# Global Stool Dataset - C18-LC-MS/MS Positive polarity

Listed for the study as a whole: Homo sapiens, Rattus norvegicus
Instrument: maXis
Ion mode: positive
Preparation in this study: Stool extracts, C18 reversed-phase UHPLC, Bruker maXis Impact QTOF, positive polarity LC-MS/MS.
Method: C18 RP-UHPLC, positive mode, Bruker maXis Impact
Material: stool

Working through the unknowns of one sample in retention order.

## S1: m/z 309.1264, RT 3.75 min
54.0324, Intensität 6 "C3H4N+"
87.0290, Intensität 6
91.0558, Intensität 16
92.0559, Intensität 6
100.0383, Intensität 22 "C4H6NO2+"
101.0424, Intensität 8
102.0409, Intensität 6
104.0511, Intensität 7
110.9789, Intensität 5
111.0919, Intensität 5 "C6H11N2+ loss of C9H10O3S"
114.0303, Intensität 6
117.0628, Intensität 5
119.0741, Intensität 5
121.0674, Intensität 5 "C5H13OS+ loss of C10H8N2O2"
123.0906, Intensität 8 "C7H11N2+ loss of C8H10O3S"
128.0525, Intensität 100 "C6H10NS+ loss of C9H11NO3"
129.0549, Intensität 23
130.0478, Intensität 7
130.0557, Intensität 5
137.0443, Intensität 5
137.0788, Intensität 8
145.0844, Intensität 6 "C7H13O3+ loss of C8H8N2S"
146.0650, Intensität 10
147.0611, Intensität 6
148.0390, Intensität 6 "C8H6NO2+ loss of C7H15NOS"
160.0750, Intensität 5 "C10H10NO+ loss of C5H11NO2S"
162.1005, Intensität 8
164.0529, Intensität 9 "C9H10NS+ loss of C6H11NO3"
166.0244, Intensität 6
171.0937, Intensität 5 "C8H15N2S+ loss of C7H6O3"
174.0588, Intensität 44 "C7H12NO2S+ loss of C8H9NO"
176.0179, Intensität 5
177.1006, Intensität 13 "C10H13N2O+ loss of C5H8O2S"
183.1041, Intensität 7
263.1218, Intensität 14 "C14H19N2OS+ loss of CH2O2"
309.1285, Intensität 6 "C15H21N2O3S+ precursor"
Identity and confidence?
[M+H]+ of C15H20N2O3S, probably benzylpenilloic acid, CC1(C)SC(CNC(=O)Cc2ccccc2)NC1C(=O)O. (p = 0.73).
Possible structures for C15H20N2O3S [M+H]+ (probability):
- benzylpenilloic acid, CC1(C)SC(CNC(=O)Cc2ccccc2)NC1C(=O)O (0.73)
- not listed (0.27)

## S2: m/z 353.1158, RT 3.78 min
83.0887, Intensität 11
87.0276, Intensität 11
91.0544, Intensität 19 "C7H7+"
93.0691, Intensität 11 "C7H9+"
98.0224, Intensität 11 "C4H4NO2+"
100.0381, Intensität 16 "C4H6NO2+"
101.0412, Intensität 16 "C5H9S+"
102.0340, Intensität 11 "C7H4N+"
113.0318, Intensität 9
114.0343, Intensität 21
116.0476, Intensität 9
122.0626, Intensität 9 "C4H12NOS+"
126.0974, Intensität 9
128.0516, Intensität 100 "C6H10NS+"
129.0573, Intensität 19
136.0726, Intensität 9
138.0932, Intensität 9
143.0639, Intensität 11 "C6H11N2S+"
146.0590, Intensität 14 "C9H8NO+"
154.0905, Intensität 9
160.0452, Intensität 38
161.0390, Intensität 9
169.1361, Intensität 10
172.0940, Intensität 24
174.0598, Intensität 34
175.0617, Intensität 9
176.0671, Intensität 14
185.9967, Intensität 10
186.9061, Intensität 10
196.0955, Intensität 27 "C10H14NO3+ loss of C6H7NO2S"
198.0760, Intensität 9 "C9H12NO4+ loss of C7H9NOS"
217.0635, Intensität 22 "C8H13N2O3S+ loss of C8H8O2"
220.0390, Intensität 11
232.8399, Intensität 9
233.0691, Intensität 9 "C15H9N2O+ loss of CH12O4S"
285.9569, Intensität 9
Best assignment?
[M+H]+ of C16H20N2O5S; best candidate, uncertain: Benzylpenicilloic acid, CC1(C)SC(C(NC(=O)Cc2ccccc2)C(=O)O)NC1C(=O)O. Class: Carboxylic acids and derivatives. A better scan would help confirm this. (p = 0.64).
Possible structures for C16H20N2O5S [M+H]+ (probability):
- Benzylpenicilloic acid, CC1(C)SC(C(NC(=O)Cc2ccccc2)C(=O)O)NC1C(=O)O (0.64)
- CC1(C)C(C(=O)O)N2C(=O)C(NC(=O)Cc3ccccc3)C2[SH]1O (0.06)
- not listed (0.30)

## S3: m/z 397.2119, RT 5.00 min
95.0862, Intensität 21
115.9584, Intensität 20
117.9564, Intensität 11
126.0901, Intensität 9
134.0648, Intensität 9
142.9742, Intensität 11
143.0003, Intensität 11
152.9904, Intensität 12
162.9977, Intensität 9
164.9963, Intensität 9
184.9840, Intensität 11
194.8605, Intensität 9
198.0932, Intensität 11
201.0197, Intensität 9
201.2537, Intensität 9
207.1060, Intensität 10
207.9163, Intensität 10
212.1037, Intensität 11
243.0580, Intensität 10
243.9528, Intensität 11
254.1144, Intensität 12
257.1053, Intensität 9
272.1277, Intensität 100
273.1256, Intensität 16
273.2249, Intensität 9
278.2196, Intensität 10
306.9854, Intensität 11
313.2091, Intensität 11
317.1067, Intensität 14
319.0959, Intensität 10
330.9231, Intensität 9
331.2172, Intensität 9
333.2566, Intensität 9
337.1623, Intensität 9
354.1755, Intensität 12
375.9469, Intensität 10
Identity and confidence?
Tentative composition C23H29N2O4+. Much of the strong signal is not assigned to this ion.

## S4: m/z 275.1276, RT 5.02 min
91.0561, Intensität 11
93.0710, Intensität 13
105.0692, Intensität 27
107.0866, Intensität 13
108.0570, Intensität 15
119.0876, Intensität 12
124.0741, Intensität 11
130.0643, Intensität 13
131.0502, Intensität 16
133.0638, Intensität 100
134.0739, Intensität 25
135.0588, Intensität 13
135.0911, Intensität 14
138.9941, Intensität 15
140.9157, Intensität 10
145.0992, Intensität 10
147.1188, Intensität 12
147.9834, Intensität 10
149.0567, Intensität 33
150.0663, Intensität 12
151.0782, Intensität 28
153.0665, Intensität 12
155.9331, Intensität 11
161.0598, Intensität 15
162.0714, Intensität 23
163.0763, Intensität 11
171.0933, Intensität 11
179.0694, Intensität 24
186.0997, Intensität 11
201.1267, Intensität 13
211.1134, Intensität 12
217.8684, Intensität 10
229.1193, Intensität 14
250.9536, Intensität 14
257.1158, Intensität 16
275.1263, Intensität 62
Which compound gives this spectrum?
C16H19O4+; most likely C16H18O4 as [M+H]+. No structure assigned.

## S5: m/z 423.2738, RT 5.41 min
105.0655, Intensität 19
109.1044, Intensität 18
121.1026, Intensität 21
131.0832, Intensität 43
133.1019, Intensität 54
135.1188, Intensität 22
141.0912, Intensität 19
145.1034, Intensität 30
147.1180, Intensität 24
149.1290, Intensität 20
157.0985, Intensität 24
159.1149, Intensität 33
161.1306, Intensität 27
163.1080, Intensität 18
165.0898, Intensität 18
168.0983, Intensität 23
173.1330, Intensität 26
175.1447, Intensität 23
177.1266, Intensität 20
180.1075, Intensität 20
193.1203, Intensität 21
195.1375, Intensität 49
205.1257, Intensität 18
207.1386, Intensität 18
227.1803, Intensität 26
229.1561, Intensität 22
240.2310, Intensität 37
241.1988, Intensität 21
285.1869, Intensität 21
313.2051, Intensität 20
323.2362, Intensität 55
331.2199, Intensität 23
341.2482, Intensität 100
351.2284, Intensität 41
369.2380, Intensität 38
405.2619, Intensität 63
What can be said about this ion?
Tentative composition C24H39O6+.

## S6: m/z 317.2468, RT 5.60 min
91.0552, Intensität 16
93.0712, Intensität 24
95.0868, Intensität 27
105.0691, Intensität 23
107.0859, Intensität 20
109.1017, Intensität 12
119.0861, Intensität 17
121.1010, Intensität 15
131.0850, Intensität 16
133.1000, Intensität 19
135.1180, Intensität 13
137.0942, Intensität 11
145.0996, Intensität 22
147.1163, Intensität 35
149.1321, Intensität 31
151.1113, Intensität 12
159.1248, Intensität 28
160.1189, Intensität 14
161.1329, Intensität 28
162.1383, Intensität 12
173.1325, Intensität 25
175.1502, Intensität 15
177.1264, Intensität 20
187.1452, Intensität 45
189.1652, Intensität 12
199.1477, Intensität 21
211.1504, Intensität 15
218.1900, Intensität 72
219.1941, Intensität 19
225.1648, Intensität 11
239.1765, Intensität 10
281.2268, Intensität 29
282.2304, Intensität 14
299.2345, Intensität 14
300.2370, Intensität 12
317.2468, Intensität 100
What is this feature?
C21H33O2+; most likely C21H32O2 as [M+H]+. No structure assigned.

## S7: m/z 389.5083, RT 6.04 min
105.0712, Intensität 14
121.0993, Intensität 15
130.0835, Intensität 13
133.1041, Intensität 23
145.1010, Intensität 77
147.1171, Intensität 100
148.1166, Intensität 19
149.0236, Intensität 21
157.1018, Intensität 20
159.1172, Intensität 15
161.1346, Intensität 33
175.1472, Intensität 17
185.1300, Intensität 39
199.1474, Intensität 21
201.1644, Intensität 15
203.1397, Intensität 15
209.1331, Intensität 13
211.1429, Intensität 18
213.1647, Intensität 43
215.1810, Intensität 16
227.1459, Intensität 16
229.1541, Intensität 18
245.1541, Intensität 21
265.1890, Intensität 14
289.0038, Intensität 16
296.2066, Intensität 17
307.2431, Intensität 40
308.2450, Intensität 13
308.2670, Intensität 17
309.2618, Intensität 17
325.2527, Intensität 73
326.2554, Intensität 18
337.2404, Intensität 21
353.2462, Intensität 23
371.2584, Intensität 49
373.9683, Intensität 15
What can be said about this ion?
Small ions: 159.1172 C12H15+, 157.1018 C12H13+, 147.1171 C11H15+, 145.1010 C11H13+. No confident formula. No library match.

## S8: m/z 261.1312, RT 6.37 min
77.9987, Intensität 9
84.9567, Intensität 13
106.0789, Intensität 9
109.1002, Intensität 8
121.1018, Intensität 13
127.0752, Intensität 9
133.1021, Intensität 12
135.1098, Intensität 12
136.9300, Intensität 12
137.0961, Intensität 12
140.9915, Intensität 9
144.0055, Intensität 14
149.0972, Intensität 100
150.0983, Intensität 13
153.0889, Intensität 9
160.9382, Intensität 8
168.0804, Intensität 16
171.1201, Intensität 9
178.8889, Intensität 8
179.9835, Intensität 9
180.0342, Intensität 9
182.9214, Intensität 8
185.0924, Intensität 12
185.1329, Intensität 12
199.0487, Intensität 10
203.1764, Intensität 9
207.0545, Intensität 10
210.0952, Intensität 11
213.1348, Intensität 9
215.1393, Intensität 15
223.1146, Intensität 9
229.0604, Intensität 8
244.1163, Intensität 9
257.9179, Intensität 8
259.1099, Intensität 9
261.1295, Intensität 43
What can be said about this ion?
Small ions: 133.1021 C10H13+, 121.1018 C9H13+. No confident formula. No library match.

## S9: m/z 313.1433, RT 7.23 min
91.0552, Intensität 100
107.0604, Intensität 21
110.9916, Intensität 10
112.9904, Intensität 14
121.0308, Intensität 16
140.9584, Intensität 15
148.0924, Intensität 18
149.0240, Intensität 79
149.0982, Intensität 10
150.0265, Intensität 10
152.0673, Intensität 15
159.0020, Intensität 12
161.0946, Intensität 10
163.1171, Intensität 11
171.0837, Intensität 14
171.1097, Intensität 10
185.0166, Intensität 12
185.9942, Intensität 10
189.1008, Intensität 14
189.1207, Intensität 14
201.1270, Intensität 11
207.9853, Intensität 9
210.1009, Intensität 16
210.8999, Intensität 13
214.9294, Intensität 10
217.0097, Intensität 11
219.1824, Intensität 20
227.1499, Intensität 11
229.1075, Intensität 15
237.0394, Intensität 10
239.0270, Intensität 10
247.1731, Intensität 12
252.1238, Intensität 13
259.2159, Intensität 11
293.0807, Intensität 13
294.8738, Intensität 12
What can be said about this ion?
Tentatively Benzyl butyl phthalate, CCCCOC(=O)c1ccccc1C(=O)OCc1ccccc1 or a related isomer (C19H20O4, [M+H]+). Much of the strong signal is not assigned to this ion.

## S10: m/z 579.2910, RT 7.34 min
135.0059, Intensität 10 "C5H4NaO3+"
157.9584, Intensität 8
164.0174, Intensität 6
165.0170, Intensität 8 "C8H5O4+"
171.0344, Intensität 8
197.1851, Intensität 7
201.0172, Intensität 8
221.9966, Intensität 6
224.8852, Intensität 8
252.9960, Intensität 7
260.7901, Intensität 6
266.9812, Intensität 6
278.1073, Intensität 6
290.0799, Intensität 6
295.1676, Intensität 6
301.1391, Intensität 100 "C16H22NaO4+"
302.1421, Intensität 13
303.1557, Intensität 7 "C16H24NaO4+"
304.9723, Intensität 7
316.8275, Intensität 7
318.6562, Intensität 6
355.9593, Intensität 6
357.1643, Intensität 7 "C19H26NaO5+"
357.2808, Intensität 6 "C24H37O2+"
364.1492, Intensität 10
368.0674, Intensität 7
391.1514, Intensität 6 "C22H24NaO5+ loss of C10H20O3"
437.1072, Intensität 8
442.8705, Intensität 6
454.0401, Intensität 7
481.2217, Intensität 12
501.3282, Intensität 6
511.0705, Intensität 6
528.3245, Intensität 7
560.9904, Intensität 8
577.4255, Intensität 6
Best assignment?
Tentative composition C32H44NaO8+. A better scan would help confirm this. (p = 0.69)

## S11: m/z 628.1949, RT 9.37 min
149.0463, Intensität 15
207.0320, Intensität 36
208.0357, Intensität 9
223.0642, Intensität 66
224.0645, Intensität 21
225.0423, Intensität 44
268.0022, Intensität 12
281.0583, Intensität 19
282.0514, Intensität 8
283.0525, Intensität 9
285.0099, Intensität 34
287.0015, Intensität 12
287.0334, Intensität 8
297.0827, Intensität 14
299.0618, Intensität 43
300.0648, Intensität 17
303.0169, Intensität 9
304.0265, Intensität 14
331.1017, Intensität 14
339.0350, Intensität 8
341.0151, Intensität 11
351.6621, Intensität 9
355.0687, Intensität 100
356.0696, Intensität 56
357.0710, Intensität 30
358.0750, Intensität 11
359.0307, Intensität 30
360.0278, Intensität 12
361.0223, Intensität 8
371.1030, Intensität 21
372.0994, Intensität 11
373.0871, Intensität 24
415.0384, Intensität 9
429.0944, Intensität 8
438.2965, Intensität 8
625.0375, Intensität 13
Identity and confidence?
Likely siloxane background ion. (p = 0.95)

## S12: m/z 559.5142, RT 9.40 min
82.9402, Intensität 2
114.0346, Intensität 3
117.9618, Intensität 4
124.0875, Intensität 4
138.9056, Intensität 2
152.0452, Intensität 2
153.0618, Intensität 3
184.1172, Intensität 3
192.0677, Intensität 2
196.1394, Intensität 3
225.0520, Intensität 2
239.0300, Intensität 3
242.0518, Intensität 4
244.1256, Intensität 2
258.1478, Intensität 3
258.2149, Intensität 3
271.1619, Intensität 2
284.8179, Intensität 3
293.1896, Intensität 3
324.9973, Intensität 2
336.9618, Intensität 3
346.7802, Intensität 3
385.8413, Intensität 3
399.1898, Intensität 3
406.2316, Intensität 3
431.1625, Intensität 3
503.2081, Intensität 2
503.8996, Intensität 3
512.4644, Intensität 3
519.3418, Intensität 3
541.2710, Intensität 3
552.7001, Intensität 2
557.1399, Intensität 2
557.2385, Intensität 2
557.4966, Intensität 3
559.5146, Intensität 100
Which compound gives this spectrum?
Tentative composition C34H68N2NaO2+. Another ion of the same compound would help confirm this.

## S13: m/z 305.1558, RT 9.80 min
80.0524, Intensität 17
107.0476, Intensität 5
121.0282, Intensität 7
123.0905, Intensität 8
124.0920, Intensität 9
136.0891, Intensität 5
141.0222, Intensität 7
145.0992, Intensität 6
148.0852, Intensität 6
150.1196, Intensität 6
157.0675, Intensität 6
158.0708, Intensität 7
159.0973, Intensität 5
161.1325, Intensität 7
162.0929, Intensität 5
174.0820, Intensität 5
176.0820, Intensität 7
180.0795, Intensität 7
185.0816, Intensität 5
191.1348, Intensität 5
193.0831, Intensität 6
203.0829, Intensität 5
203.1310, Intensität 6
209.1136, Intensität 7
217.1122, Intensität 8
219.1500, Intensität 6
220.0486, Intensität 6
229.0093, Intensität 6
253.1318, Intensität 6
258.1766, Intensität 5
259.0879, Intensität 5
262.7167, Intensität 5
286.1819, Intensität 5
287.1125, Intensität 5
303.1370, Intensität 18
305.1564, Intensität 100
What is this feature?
Mass differences fit C6H10O4 to 159.0973. Small ions: 161.1325 C12H17+. No confident formula. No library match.
